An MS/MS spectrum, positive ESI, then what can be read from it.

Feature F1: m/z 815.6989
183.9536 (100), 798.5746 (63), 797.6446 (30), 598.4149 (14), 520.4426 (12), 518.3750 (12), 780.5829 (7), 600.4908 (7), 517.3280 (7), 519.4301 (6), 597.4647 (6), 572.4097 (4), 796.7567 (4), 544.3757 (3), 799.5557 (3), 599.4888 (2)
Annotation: Ion formula probably C47H96N2O6P+. A better scan would help confirm this. Much of the strong signal is not assigned to this ion. Retention time: 1528 s.

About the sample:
Acquired on: LTQ Velos ETD
Run type: pooled QC
Method: LC-MS/MS lipidomics positive mode
Data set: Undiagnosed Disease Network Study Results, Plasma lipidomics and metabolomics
